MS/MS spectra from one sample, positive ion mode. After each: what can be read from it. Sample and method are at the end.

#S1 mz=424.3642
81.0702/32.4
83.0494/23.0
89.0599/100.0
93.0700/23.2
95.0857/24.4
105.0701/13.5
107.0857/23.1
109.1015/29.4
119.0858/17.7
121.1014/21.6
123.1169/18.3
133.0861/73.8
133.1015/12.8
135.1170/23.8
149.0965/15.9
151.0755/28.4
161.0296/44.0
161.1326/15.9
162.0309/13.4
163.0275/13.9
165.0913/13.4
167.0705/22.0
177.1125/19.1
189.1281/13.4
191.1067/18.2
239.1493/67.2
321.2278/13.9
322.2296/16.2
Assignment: [M+NH4]+ of C22H46O6; a weak lead is Laureth-5, CCCCCCCCCCCCOCCOCCOCCOCCOCCO or something close to it. tR 6.0 min.
Possible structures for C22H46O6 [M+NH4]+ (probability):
Laureth-5, CCCCCCCCCCCCOCCOCCOCCOCCOCCO (0.45)
something else (0.55)
Assigned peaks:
239.1493 C10H23O6+
189.1281 C13H17O+
165.0913 C10H13O2+
161.1326 C12H17+
151.0755 C9H11O2+
149.0965 C10H13O+
135.1170 C10H15+
133.1015 C10H13+
123.1169 C9H15+
119.0858 C9H11+
109.1015 C8H13+
107.0857 C8H11+
105.0701 C8H9+
95.0857 C7H11+
93.0700 C7H9+
83.0494 C5H7O+
81.0702 C6H9+

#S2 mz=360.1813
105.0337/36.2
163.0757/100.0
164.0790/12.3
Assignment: [M+NH4]+ of C20H22O5; best candidate, uncertain: Di(propylene glycol) dibenzoate, CC(COCC(C)OC(=O)c1ccccc1)OC(=O)c1ccccc1. Likely class: Benzene and substituted derivatives. tR 6.6 min.
Possible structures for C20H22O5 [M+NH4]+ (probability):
Di(propylene glycol) dibenzoate, CC(COCC(C)OC(=O)c1ccccc1)OC(=O)c1ccccc1 (0.63)
2-(2-benzoyloxypropoxy)propyl benzoate, CC(COC(=O)c1ccccc1)OCC(C)OC(=O)c1ccccc1 (0.14)
2-(1-benzoyloxypropan-2-yloxy)propyl benzoate, CC(COC(=O)c1ccccc1)OC(C)COC(=O)c1ccccc1 (0.06)
3-(3-benzoyloxypropoxy)propyl benzoate, O=C(OCCCOCCCOC(=O)c1ccccc1)c1ccccc1 (0.04)
something else (0.13)
Assigned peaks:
163.0757 C10H11O2+
105.0337 C7H5O+

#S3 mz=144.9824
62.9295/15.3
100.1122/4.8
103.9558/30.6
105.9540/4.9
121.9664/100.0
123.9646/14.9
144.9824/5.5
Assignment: Reads as inorganic or metal-containing ion. tR 6.2 min.

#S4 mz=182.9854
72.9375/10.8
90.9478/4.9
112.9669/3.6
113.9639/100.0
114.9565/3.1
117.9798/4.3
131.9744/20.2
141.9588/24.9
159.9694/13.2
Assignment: Reads as inorganic or metal-containing ion. tR 5.9 min.

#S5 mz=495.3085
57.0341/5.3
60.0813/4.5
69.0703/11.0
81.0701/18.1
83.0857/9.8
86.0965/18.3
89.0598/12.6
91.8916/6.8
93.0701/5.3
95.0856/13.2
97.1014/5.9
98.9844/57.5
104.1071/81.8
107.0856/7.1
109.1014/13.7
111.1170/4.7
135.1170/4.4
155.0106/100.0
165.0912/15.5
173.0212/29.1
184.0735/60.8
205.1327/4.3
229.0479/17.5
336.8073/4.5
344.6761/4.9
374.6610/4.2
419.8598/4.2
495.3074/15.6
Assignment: Fragments with one fitting formula: 109.1014 C8H13+, 107.0856 C8H11+, 104.1071 C5H14NO+, 97.1014 C7H13+, 95.0856 C7H11+, 93.0701 C7H9+, 89.0598 C4H9O2+, 86.0965 C5H12N+, 83.0857 C6H11+, 81.0701 C6H9+, 69.0703 C5H9+. tR 5.9 min.

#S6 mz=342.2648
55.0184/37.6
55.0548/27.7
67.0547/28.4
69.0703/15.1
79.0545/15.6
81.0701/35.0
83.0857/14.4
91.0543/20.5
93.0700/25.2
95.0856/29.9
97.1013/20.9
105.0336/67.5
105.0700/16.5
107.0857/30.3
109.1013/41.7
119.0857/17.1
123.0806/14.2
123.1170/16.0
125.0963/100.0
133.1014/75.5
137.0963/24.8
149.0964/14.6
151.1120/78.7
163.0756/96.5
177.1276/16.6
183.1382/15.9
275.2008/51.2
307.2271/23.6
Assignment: Tentatively the lipid FA 18:3;O2 methyl ester (C19H32O4, [M+NH4]+). tR 5.9 min.
Assigned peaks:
307.2271 C19H31O3+ (loss of H2O + NH3)
275.2008 C18H27O2+ (loss of CH9NO2)
183.1382 C11H19O2+
177.1276 C12H17O+
163.0756 C10H11O2+
151.1120 C10H15O+
149.0964 C10H13O+
137.0963 C9H13O+
133.1014 C10H13+
125.0963 C8H13O+
123.1170 C9H15+
123.0806 C8H11O+
119.0857 C9H11+
109.1013 C8H13+
107.0857 C8H11+
105.0700 C8H9+
105.0336 C7H5O+
97.1013 C7H13+
95.0856 C7H11+
93.0700 C7H9+
91.0543 C7H7+
83.0857 C6H11+
81.0701 C6H9+
79.0545 C6H7+
69.0703 C5H9+
67.0547 C5H7+
55.0548 C4H7+
55.0184 C3H3O+

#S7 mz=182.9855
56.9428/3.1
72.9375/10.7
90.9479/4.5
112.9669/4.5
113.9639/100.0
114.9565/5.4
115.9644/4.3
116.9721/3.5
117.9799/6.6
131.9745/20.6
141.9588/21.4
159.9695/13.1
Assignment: Reads as inorganic or metal-containing ion. tR 6.3 min.

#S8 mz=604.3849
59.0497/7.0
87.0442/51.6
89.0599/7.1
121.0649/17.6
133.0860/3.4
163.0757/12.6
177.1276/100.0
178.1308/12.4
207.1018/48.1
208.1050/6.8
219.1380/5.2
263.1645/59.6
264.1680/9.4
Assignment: [M+NH4]+ of C34H50O8, probably Cc1cc(CCC(=O)OCCOCCOCCOC(=O)CCc2cc(C)c(O)c(C(C)(C)C)c2)cc(C(C)(C)C)c1O. Likely class: Benzene and substituted derivatives. tR 6.3 min.
Possible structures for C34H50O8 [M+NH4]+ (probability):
Cc1cc(CCC(=O)OCCOCCOCCOC(=O)CCc2cc(C)c(O)c(C(C)(C)C)c2)cc(C(C)(C)C)c1O (0.85)
something else (0.15)
Assigned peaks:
263.1645 C16H23O3+ (*CCOC(=O)CCc1cc(C)c(O)c(C(C)(C)C)c1)
219.1380 C14H19O2+ (*C(=O)CCc1cc(C)c(O)c(C(C)(C)C)c1)
207.1018 C12H15O3+
177.1276 C12H17O+ (*Cc1cc(C)c(O)c(C(C)(C)C)c1)
163.0757 C10H11O2+
121.0649 C8H9O+
87.0442 C4H7O2+
59.0497 C3H7O+

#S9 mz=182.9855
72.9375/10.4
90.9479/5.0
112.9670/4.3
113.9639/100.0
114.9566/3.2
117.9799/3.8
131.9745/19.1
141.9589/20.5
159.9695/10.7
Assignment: Reads as inorganic or metal-containing ion. tR 5.7 min.

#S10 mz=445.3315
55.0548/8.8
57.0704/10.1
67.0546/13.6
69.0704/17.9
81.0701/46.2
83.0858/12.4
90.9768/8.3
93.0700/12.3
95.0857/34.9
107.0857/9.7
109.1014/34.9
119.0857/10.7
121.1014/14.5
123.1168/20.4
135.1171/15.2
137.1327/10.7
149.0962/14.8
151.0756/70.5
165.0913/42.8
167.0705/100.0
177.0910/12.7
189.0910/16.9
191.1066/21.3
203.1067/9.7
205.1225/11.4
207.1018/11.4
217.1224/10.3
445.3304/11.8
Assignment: Ion formula C28H45O4+; adduct and structure open. Likely class: Prenol lipids. This scan alone may not settle the call. tR 5.9 min.
Assigned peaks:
445.3304 C28H45O4+ precursor
217.1224 C14H17O2+
207.1018 C12H15O3+
205.1225 C13H17O2+
203.1067 C13H15O2+
191.1066 C12H15O2+
189.0910 C12H13O2+
177.0910 C11H13O2+
167.0705 C9H11O3+
165.0913 C10H13O2+
151.0756 C9H11O2+
149.0962 C10H13O+
137.1327 C10H17+
135.1171 C10H15+
123.1168 C9H15+
119.0857 C9H11+
109.1014 C8H13+
107.0857 C8H11+
95.0857 C7H11+
93.0700 C7H9+
83.0858 C6H11+
81.0701 C6H9+
69.0704 C5H9+
67.0546 C5H7+
57.0704 C4H9+
55.0548 C4H7+

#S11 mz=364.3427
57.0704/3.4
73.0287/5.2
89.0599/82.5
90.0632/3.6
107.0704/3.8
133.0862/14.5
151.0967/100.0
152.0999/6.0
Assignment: [M+NH4]+ of C20H42O4; a weak lead is 2-[2-(2-tetradecoxyethoxy)ethoxy]ethanol, CCCCCCCCCCCCCCOCCOCCOCCO or something close to it. Likely class: Organooxygen compounds. tR 6.5 min.
Possible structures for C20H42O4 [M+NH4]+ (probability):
2-[2-(2-tetradecoxyethoxy)ethoxy]ethanol, CCCCCCCCCCCCCCOCCOCCOCCO (0.59)
something else (0.41)
Assigned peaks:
151.0967 C6H15O4+
73.0287 C3H5O2+

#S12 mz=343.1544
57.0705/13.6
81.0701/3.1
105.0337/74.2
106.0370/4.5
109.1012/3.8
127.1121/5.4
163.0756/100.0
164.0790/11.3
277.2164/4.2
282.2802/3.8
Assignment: [M+H]+ of C20H22O5; best candidate, uncertain: Di(propylene glycol) dibenzoate, CC(COCC(C)OC(=O)c1ccccc1)OC(=O)c1ccccc1. tR 6.2 min.
Possible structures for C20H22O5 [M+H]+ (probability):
Di(propylene glycol) dibenzoate, CC(COCC(C)OC(=O)c1ccccc1)OC(=O)c1ccccc1 (0.59)
2-(2-benzoyloxypropoxy)propyl benzoate, CC(COC(=O)c1ccccc1)OCC(C)OC(=O)c1ccccc1 (0.11)
3-(3-benzoyloxypropoxy)propyl benzoate, O=C(OCCCOCCCOC(=O)c1ccccc1)c1ccccc1 (0.10)
2-(1-benzoyloxypropan-2-yloxy)propyl benzoate, CC(COC(=O)c1ccccc1)OC(C)COC(=O)c1ccccc1 (0.09)
something else (0.11)
Assigned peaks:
163.0756 C10H11O2+
127.1121 C8H15O+
105.0337 C7H5O+
57.0705 C4H9+

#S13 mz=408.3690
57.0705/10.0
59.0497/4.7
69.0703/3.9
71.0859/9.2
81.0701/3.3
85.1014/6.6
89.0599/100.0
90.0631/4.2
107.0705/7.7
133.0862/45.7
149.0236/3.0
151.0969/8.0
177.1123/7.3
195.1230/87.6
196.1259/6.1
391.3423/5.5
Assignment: [M+NH4]+ of C22H46O5; a weak lead is 2-[2-[2-(2-tetradecoxyethoxy)ethoxy]ethoxy]ethanol, CCCCCCCCCCCCCCOCCOCCOCCOCCO or something close to it. tR 6.5 min.
Possible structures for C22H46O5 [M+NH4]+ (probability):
2-[2-[2-(2-tetradecoxyethoxy)ethoxy]ethoxy]ethanol, CCCCCCCCCCCCCCOCCOCCOCCOCCO (0.62)
something else (0.38)
Assigned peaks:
391.3423 C22H47O5+ (loss of NH3)
195.1230 C8H19O5+
151.0969 C6H15O4+
107.0705 C4H11O3+
85.1014 C6H13+
71.0859 C5H11+
59.0497 C3H7O+
57.0705 C4H9+

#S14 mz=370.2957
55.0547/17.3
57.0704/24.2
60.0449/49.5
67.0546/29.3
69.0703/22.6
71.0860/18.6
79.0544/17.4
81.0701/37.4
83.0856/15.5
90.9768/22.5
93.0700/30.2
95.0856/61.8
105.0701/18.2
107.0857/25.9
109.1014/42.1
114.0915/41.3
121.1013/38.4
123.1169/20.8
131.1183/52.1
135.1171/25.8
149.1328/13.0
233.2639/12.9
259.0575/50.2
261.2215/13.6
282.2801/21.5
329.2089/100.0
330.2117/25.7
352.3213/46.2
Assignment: Ion formula probably C21H40NO4+. This scan alone may not settle the call. tR 5.9 min.
Assigned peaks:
282.2801 C18H36NO+ (loss of C3H4O3)
261.2215 C18H29O+
149.1328 C11H17+
135.1171 C10H15+
123.1169 C9H15+
114.0915 C6H12NO+
109.1014 C8H13+
107.0857 C8H11+
105.0701 C8H9+
95.0856 C7H11+
93.0700 C7H9+
83.0856 C6H11+
81.0701 C6H9+
79.0544 C6H7+
71.0860 C5H11+
69.0703 C5H9+
67.0546 C5H7+
60.0449 C2H6NO+
57.0704 C4H9+
55.0547 C4H7+

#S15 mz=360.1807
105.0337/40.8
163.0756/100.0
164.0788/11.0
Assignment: [M+NH4]+ of C20H22O5; best candidate, uncertain: Di(propylene glycol) dibenzoate, CC(COCC(C)OC(=O)c1ccccc1)OC(=O)c1ccccc1. tR 5.9 min.
Possible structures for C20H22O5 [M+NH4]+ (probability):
Di(propylene glycol) dibenzoate, CC(COCC(C)OC(=O)c1ccccc1)OC(=O)c1ccccc1 (0.63)
2-(2-benzoyloxypropoxy)propyl benzoate, CC(COC(=O)c1ccccc1)OCC(C)OC(=O)c1ccccc1 (0.14)
2-(1-benzoyloxypropan-2-yloxy)propyl benzoate, CC(COC(=O)c1ccccc1)OC(C)COC(=O)c1ccccc1 (0.06)
3-(3-benzoyloxypropoxy)propyl benzoate, O=C(OCCCOCCCOC(=O)c1ccccc1)c1ccccc1 (0.04)
something else (0.13)
Assigned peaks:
163.0756 C10H11O2+
105.0337 C7H5O+

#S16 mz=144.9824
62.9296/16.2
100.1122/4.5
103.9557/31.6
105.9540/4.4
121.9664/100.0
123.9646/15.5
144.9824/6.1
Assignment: Reads as inorganic or metal-containing ion. tR 6.6 min.

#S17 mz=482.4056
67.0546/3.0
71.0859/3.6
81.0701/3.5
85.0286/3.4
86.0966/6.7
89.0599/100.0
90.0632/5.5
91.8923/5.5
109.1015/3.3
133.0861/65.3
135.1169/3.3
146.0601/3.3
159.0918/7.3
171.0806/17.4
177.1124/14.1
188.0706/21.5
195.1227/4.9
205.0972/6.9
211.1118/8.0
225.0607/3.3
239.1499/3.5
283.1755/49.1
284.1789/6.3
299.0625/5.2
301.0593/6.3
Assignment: Likely formula C25H52O7 ([M+NH4]+, ion C25H56NO7+). tR 6.2 min.
Possible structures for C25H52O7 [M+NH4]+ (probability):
CCCCCCCCCCCCCOCCOCCOCCOCCOCCOCCO (0.13)
CCCCCCCCCCCC(C)OCCOCCOCCOCCOCCOCCO (in silico) (0.07)
something else (0.80)
Assigned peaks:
283.1755 C12H27O7+
195.1227 C8H19O5+

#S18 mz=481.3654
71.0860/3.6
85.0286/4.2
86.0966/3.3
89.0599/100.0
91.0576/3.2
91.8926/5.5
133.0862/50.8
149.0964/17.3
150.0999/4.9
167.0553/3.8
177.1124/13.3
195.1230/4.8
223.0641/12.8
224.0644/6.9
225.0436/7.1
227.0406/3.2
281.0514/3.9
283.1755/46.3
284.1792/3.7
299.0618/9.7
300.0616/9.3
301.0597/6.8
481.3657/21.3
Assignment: Likely formula C30H50O3 ([M+Na]+, ion C30H50NaO3+). Another ion of the same compound would help confirm this. tR 6.2 min.
Assigned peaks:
481.3657 C30H50NaO3+ precursor
149.0964 C10H13O+
85.0286 C4H5O2+

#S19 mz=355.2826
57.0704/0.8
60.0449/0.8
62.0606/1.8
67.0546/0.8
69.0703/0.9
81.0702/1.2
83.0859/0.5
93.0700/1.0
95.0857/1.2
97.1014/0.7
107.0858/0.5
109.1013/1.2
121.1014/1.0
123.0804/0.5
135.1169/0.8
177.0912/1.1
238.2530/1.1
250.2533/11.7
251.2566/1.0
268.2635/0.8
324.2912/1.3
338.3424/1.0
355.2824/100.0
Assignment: Fragments with one fitting formula: 135.1169 C10H15+, 109.1013 C8H13+, 97.1014 C7H13+, 95.0857 C7H11+, 93.0700 C7H9+, 81.0702 C6H9+, 69.0703 C5H9+, 67.0546 C5H7+, 62.0606 C2H8NO+, 60.0449 C2H6NO+, 57.0704 C4H9+. tR 5.8 min.

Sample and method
Organism: Mus musculus
Acquired on: Q Exactive
Sample: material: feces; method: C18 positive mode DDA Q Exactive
Dataset: Maternal Infant Mouse Antibiotics
MassIVE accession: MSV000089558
